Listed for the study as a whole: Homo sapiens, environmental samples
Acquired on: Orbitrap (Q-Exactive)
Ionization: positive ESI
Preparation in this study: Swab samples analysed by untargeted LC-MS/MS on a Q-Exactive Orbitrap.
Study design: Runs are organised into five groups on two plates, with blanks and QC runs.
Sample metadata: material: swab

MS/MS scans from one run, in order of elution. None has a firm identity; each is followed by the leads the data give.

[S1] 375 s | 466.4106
1) 85.1018 [17] = C6H13+
2) 87.0446 [6] = C4H7O2+
3) 89.0603 [100]
4) 97.1015 [6] = C7H13+
5) 133.0860 [56]
6) 151.0966 [5] = C6H15O4+
7) 177.1121 [12]
8) 239.1489 [24] = C10H23O6+
9) 449.3839 [22] = C25H53O6+ (NH3 lost)
10) 450.3869 [9]
-> [M+NH4]+ of C25H52O6; a weak lead is CCCCCCCCCCCCCCCOCCOCCOCCOCCOCCO or something close to it. Likely class: Organooxygen compounds.
Ranked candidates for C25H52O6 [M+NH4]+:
CCCCCCCCCCCCCCCOCCOCCOCCOCCOCCO: 0.54
something else: 0.46

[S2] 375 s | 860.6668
1) 83.0862 [5] = C6H11+
2) 85.1018 [16] = C6H13+
3) 87.0446 [14] = C4H7O2+
4) 89.0603 [100] = C4H9O2+
5) 90.0635 [4]
6) 97.1016 [7] = C7H13+
7) 117.0913 [11] = C6H13O2+
8) 131.0704 [4]
9) 133.0860 [54] = C6H13O3+
10) 177.1122 [19] = C8H17O4+
-> [M+NH4]+ of C44H90O14; a weak lead is CCCCCCCCCCCCCCCCCCOCCOCCOCCOCCOCCOCCOCCOCCOCCOCCOCCOCCOCCO or something close to it.
Ranked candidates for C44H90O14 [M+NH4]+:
CCCCCCCCCCCCCCCCCCOCCOCCOCCOCCOCCOCCOCCOCCOCCOCCOCCOCCOCCO: 0.60
something else: 0.40

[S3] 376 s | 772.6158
1) 83.0861 [5] = C6H11+
2) 85.1017 [17] = C6H13+
3) 87.0446 [10] = C4H7O2+
4) 89.0602 [100] = C4H9O2+
5) 90.0635 [5]
6) 97.1016 [8] = C7H13+
7) 117.0912 [10] = C6H13O2+
8) 133.0860 [55] = C6H13O3+
9) 177.1121 [18] = C8H17O4+
10) 647.4694 [8]
-> [M+NH4]+ of C40H82O12; a weak lead is CCCCCCCCCCCCCCCCCCOCCOCCOCCOCCOCCOCCOCCOCCOCCOCCOCCO or something close to it.
Ranked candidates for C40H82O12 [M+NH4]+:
CCCCCCCCCCCCCCCCCCOCCOCCOCCOCCOCCOCCOCCOCCOCCOCCOCCO: 0.70
something else: 0.30

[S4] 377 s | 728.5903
1) 85.1017 [17] = C6H13+
2) 87.0446 [9] = C4H7O2+
3) 89.0602 [100]
4) 97.1017 [7] = C7H13+
5) 117.0913 [9] = C6H13O2+
6) 133.0860 [55]
7) 177.1121 [18]
8) 603.4436 [13]
9) 604.4487 [5]
10) 648.4732 [5]
-> [M+NH4]+ of C38H78O11; a weak lead is CCCCCCCCCCCCCCCCCCOCCOCCOCCOCCOCCOCCOCCOCCOCCOCCO or something close to it. Likely class: Organooxygen compounds.
Ranked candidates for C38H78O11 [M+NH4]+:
CCCCCCCCCCCCCCCCCCOCCOCCOCCOCCOCCOCCOCCOCCOCCOCCO: 0.53
something else: 0.47

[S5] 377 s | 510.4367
1) 85.1018 [16] = C6H13+
2) 87.0446 [7] = C4H7O2+
3) 89.0603 [100]
4) 97.1017 [5] = C7H13+
5) 133.0860 [54]
6) 177.1123 [15]
7) 283.1750 [14] = C12H27O7+
8) 299.2941 [5]
9) 493.4101 [16] = C27H57O7+ (NH3 lost)
10) 494.4135 [7]
-> [M+NH4]+ of C27H56O7; a weak lead is CCCCCCCCCCCCCCCOCCOCCOCCOCCOCCOCCO or something close to it.
Ranked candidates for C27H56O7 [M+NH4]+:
CCCCCCCCCCCCCCCOCCOCCOCCOCCOCCOCCO: 0.51
something else: 0.49

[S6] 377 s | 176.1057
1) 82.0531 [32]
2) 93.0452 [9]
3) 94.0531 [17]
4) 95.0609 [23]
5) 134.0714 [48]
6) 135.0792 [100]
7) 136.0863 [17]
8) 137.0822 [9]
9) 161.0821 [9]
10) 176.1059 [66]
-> Fragments with one fitting formula: 161.0821 C8H9N4+, 137.0822 C6H9N4+, 136.0863 C7H10N3+, 134.0714 C7H8N3+. No formula scored well. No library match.

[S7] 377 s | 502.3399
1) 85.1018 [16] = C6H13+
2) 89.0603 [100] = C4H9O2+
3) 97.1015 [5] = C7H13+
4) 107.0705 [6] = C4H11O3+
5) 133.0860 [49] = C6H13O3+
6) 151.0967 [5] = C6H15O4+
7) 177.1120 [14] = C8H17O4+
8) 195.1226 [41] = C8H19O5+
9) 405.3573 [72] = C23H49O5+ (H3NO3S lost)
10) 406.3608 [24]
-> [M+NH4]+ of C23H48O8S; a weak lead is CCCCCCCCCCCCCCCOCCOCCOCCOCCOS(=O)(=O)O or something close to it.
Ranked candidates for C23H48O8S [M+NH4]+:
CCCCCCCCCCCCCCCOCCOCCOCCOCCOS(=O)(=O)O: 0.65
something else: 0.35

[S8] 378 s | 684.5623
1) 85.1017 [18] = C6H13+
2) 87.0446 [8] = C4H7O2+
3) 89.0603 [100]
4) 97.1017 [7] = C7H13+
5) 117.0913 [8] = C6H13O2+
6) 133.0860 [57]
7) 177.1121 [20]
8) 559.4179 [13]
9) 560.4214 [6]
10) 604.4473 [16]
-> [M+NH4]+ of C36H74O10; a weak lead is CCCCCCCCCCCCCCCCCCOCCOCCOCCOCCOCCOCCOCCOCCOCCO or something close to it. Likely class: Organooxygen compounds.
Ranked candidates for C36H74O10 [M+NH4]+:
CCCCCCCCCCCCCCCCCCOCCOCCOCCOCCOCCOCCOCCOCCOCCO: 0.53
something else: 0.47

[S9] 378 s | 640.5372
1) 85.1018 [19] = C6H13+
2) 87.0446 [9] = C4H7O2+
3) 89.0602 [100]
4) 97.1017 [8] = C7H13+
5) 117.0913 [8] = C6H13O2+
6) 133.0860 [55]
7) 177.1120 [19]
8) 515.3909 [6]
9) 560.4214 [10]
10) 623.5090 [5] = C34H71O9+ (NH3 lost)
-> [M+NH4]+ of C34H70O9; a weak lead is CCCCCCCCCCCCCCCCCCOCCOCCOCCOCCOCCOCCOCCOCCO or something close to it.
Ranked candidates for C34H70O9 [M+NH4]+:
CCCCCCCCCCCCCCCCCCOCCOCCOCCOCCOCCOCCOCCOCCO: 0.62
something else: 0.38

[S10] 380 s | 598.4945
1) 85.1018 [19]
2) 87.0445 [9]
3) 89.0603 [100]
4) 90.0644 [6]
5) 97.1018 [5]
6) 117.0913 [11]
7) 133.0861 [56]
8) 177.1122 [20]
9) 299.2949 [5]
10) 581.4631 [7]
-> Fragments with one fitting formula: 133.0861 C6H13O3+, 117.0913 C6H13O2+, 97.1018 C7H13+, 89.0603 C4H9O2+, 87.0445 C4H7O2+, 85.1018 C6H13+. Often a marker: 133.0861 (polyethylene glycol unit), 89.0603 (polyethylene glycol unit); isomers are possible. No formula scored well. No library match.

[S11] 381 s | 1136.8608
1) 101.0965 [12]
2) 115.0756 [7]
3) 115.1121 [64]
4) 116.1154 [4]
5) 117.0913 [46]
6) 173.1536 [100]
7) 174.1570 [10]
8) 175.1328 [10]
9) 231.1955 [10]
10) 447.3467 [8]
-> Fragments with one fitting formula: 173.1536 C10H21O2+, 117.0913 C6H13O2+, 115.1121 C7H15O+, 115.0756 C6H11O2+, 101.0965 C6H13O+. No formula scored well. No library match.

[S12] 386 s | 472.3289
1) 85.1018 [15] = C6H13+
2) 89.0602 [100] = C4H9O2+
3) 90.0635 [6]
4) 107.0706 [7] = C4H11O3+
5) 133.0860 [29] = C6H13O3+
6) 151.0965 [82] = C6H15O4+
7) 152.1004 [8]
8) 375.3468 [61] = C22H47O4+ (H3NO3S lost)
9) 376.3500 [18]
-> [M+NH4]+ of C22H46O7S; a weak lead is 2-[2-(2-hexadecoxyethoxy)ethoxy]ethyl hydrogen sulfate, CCCCCCCCCCCCCCCCOCCOCCOCCOS(=O)(=O)O or something close to it.
Ranked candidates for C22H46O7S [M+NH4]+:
2-[2-(2-hexadecoxyethoxy)ethoxy]ethyl hydrogen sulfate, CCCCCCCCCCCCCCCCOCCOCCOCCOS(=O)(=O)O: 0.65
something else: 0.35

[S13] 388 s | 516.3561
1) 85.1017 [15] = C6H13+
2) 89.0602 [100] = C4H9O2+
3) 133.0860 [45] = C6H13O3+
4) 177.1119 [11] = C8H17O4+
5) 195.1227 [41] = C8H19O5+
6) 251.0506 [11]
7) 307.1088 [18]
8) 363.1715 [27]
9) 419.3726 [77] = C24H51O5+ (H3NO3S lost)
10) 420.3761 [27]
-> [M+NH4]+ of C24H50O8S; a weak lead is CCCCCCCCCCCCCCCCOCCOCCOCCOCCOS(=O)(=O)O or something close to it.
Ranked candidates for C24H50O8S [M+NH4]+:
CCCCCCCCCCCCCCCCOCCOCCOCCOCCOS(=O)(=O)O: 0.61
something else: 0.39

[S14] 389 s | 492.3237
1) 251.0464 [48] = C12H12O4P+
2) 252.0493 [7]
3) 307.1087 [60] = C16H20O4P+
4) 308.1122 [13]
5) 363.1714 [100] = C20H28O4P+
6) 364.1747 [29]
7) 419.2339 [43] = C24H36O4P+ (C4H11N lost)
8) 420.2377 [17]
9) 475.2974 [16] = C28H44O4P+ (NH3 lost)
10) 476.3006 [7]
-> [M+NH4]+ of C28H43O4P; best candidate, uncertain: bis(2,4-ditert-butylphenyl) hydrogen phosphate, CC(C)(C)c1ccc(OP(=O)(O)Oc2ccc(C(C)(C)C)cc2C(C)(C)C)c(C(C)(C)C)c1. Likely class: Organic phosphoric acids and derivatives.
Ranked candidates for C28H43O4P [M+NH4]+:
bis(2,4-ditert-butylphenyl) hydrogen phosphate, CC(C)(C)c1ccc(OP(=O)(O)Oc2ccc(C(C)(C)C)cc2C(C)(C)C)c(C(C)(C)C)c1: 0.63
bis(2,6-ditert-butylphenyl) hydrogen phosphate, CC(C)(C)c1cccc(C(C)(C)C)c1OP(=O)(O)Oc1c(C(C)(C)C)cccc1C(C)(C)C: 0.04
bis(3,5-ditert-butylphenyl) hydrogen phosphate, CC(C)(C)c1cc(OP(=O)(O)Oc2cc(C(C)(C)C)cc(C(C)(C)C)c2)cc(C(C)(C)C)c1: 0.03
something else: 0.30

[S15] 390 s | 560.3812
1) 85.0766 [12]
2) 85.1017 [17] = C6H13+
3) 87.0922 [17]
4) 89.0602 [100] = C4H9O2+
5) 133.0860 [59] = C6H13O3+
6) 171.1380 [9] = C10H19O2+
7) 177.1121 [13] = C8H17O4+
8) 239.1486 [22] = C10H23O6+
9) 463.3990 [61] = C26H55O6+ (H3NO3S lost)
10) 464.4030 [21]
-> [M+NH4]+ of C26H54O9S; a weak lead is CCCCCCCCCCCCCCCCOCCOCCOCCOCCOCCOS(=O)(=O)O or something close to it. Likely class: Organic sulfuric acids and derivatives.
Ranked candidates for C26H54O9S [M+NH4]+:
CCCCCCCCCCCCCCCCOCCOCCOCCOCCOCCOS(=O)(=O)O: 0.55
CCCCCCCCC(CCCCCC)COCCOCCOCCOCCOCCOS(=O)(=O)O: 0.05
something else: 0.40

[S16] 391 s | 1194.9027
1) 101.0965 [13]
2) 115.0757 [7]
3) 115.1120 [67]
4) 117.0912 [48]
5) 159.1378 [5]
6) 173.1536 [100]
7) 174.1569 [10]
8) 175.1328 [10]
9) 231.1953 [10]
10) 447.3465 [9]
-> Fragments with one fitting formula: 173.1536 C10H21O2+, 117.0912 C6H13O2+, 115.1120 C7H15O+, 115.0757 C6H11O2+, 101.0965 C6H13O+. No formula scored well. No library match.

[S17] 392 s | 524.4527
1) 85.1018 [18] = C6H13+
2) 87.0445 [10] = C4H7O2+
3) 89.0602 [100]
4) 90.0643 [5]
5) 97.1027 [5]
6) 133.0861 [55]
7) 177.1119 [17]
8) 283.1745 [8] = C12H27O7+
9) 507.4242 [13] = C28H59O7+ (NH3 lost)
10) 508.4373 [6]
-> [M+NH4]+ of C28H58O7; a weak lead is CCCCCCCCCCCCCCCCOCCOCCOCCOCCOCCOCCO or something close to it.
Ranked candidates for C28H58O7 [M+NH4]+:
CCCCCCCCCCCCCCCCOCCOCCOCCOCCOCCOCCO: 0.57
something else: 0.43

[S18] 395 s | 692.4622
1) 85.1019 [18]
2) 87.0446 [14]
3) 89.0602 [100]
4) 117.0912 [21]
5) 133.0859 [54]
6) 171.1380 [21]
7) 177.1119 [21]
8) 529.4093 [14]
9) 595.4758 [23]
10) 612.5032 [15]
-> Fragments with one fitting formula: 171.1380 C10H19O2+, 133.0859 C6H13O3+, 117.0912 C6H13O2+, 89.0602 C4H9O2+, 87.0446 C4H7O2+, 85.1019 C6H13+. Often a marker: 133.0859 (polyethylene glycol unit), 89.0602 (polyethylene glycol unit); isomers are possible. No formula scored well. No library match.

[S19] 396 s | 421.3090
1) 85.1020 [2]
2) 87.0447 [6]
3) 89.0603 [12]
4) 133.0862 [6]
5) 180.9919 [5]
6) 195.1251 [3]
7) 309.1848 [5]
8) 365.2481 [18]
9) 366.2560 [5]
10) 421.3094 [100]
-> Precursor loses C4H8 to 365.2481. Fragments with one fitting formula: 133.0862 C6H13O3+, 89.0603 C4H9O2+, 87.0447 C4H7O2+. Often a marker: 133.0862 (polyethylene glycol unit), 89.0603 (polyethylene glycol unit); isomers are possible. No formula scored well. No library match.

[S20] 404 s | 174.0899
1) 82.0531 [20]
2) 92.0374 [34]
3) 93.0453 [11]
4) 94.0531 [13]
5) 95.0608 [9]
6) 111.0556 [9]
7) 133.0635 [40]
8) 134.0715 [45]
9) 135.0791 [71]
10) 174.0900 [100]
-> Fragments with one fitting formula: 134.0715 C7H8N3+, 95.0608 C5H7N2+. No formula scored well. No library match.

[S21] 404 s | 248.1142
1) 95.0616 [10]
2) 110.0726 [11]
3) 124.0885 [31]
4) 137.0822 [59] = C6H9N4+
5) 161.0822 [100] = C8H9N4+ (C3H5NO2 lost)
6) 162.0873 [9]
7) 165.0791 [9]
8) 179.0925 [76] = C8H11N4O+ (C3H3NO lost)
9) 202.1111 [11]
10) 220.1192 [30] = C10H14N5O+ (CO lost)
-> Tentative composition C11H14N5O2+.

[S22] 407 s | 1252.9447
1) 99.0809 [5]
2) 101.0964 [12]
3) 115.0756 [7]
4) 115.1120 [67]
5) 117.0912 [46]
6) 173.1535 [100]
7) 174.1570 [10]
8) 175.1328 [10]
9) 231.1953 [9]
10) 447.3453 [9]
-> Fragments with one fitting formula: 173.1535 C10H21O2+, 117.0912 C6H13O2+, 115.1120 C7H15O+, 115.0756 C6H11O2+, 101.0964 C6H13O+, 99.0809 C6H11O+. No formula scored well. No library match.

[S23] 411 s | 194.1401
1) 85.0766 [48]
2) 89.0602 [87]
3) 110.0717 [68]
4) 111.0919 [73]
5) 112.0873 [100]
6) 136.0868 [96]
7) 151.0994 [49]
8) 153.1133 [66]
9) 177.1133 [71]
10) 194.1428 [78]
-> Precursor loses NH3 to 177.1133. Fragments with one fitting formula: 153.1133 C7H13N4+, 136.0868 C7H10N3+, 111.0919 C6H11N2+, 89.0602 C4H9O2+, 85.0766 C4H9N2+. Often a marker: 89.0602 (polyethylene glycol unit); isomers are possible. No formula scored well. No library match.

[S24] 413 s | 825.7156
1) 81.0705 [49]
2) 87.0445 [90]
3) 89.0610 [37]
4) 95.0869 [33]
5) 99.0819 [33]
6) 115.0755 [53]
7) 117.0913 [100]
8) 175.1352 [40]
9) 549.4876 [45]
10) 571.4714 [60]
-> Tentative composition C50H97O8+.

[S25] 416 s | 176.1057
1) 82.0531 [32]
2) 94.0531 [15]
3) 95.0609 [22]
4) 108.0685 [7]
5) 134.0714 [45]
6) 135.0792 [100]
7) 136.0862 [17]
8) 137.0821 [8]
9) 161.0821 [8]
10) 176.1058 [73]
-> Fragments with one fitting formula: 161.0821 C8H9N4+, 137.0821 C6H9N4+, 134.0714 C7H8N3+. No formula scored well. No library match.

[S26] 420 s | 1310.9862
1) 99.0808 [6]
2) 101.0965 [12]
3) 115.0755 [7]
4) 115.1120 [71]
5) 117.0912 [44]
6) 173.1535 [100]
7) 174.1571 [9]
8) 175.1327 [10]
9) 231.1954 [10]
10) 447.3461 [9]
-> Fragments with one fitting formula: 173.1535 C10H21O2+, 117.0912 C6H13O2+, 115.1120 C7H15O+, 115.0755 C6H11O2+, 101.0965 C6H13O+, 99.0808 C6H11O+. No formula scored well. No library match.

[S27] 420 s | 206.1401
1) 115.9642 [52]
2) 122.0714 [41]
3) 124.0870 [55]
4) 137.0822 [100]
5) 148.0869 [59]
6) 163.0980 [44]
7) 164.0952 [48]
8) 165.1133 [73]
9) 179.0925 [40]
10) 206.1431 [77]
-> Candidate ion formulas, none certain: C10H16N5+ (score 0.88, explains 76%). Under C10H16N5+: fragment formulas: 165.1133 C8H13N4+, 163.0980 C8H11N4+, 148.0869 C8H10N3+, 137.0822 C6H9N4+, 124.0870 C6H10N3+, 122.0714 C6H8N3+. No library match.

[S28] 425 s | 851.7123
1) 81.0704 [12] = C6H9+
2) 83.0860 [9] = C6H11+
3) 87.0447 [9] = C4H7O2+
4) 95.0859 [10] = C7H11+
5) 115.0758 [8] = C6H11O2+
6) 117.0912 [14] = C6H13O2+
7) 175.1329 [8] = C9H19O3+
8) 575.5009 [7] = C35H68NaO4+
9) 597.4860 [13]
10) 851.7089 [100] = C53H96NaO6+ (precursor)
-> Tentative composition C53H96NaO6+.

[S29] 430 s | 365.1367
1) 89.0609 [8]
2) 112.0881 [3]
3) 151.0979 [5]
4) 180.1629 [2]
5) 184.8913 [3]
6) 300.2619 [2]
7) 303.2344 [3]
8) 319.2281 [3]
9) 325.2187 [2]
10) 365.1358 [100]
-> Tentative composition C20H22NaO5+. A better scan would help confirm this.

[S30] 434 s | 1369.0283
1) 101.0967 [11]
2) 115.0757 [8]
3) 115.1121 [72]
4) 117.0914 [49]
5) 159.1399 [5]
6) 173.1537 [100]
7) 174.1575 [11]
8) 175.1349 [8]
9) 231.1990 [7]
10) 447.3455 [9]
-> Fragments with one fitting formula: 173.1537 C10H21O2+, 117.0914 C6H13O2+, 115.1121 C7H15O+, 115.0757 C6H11O2+, 101.0967 C6H13O+. No formula scored well. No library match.
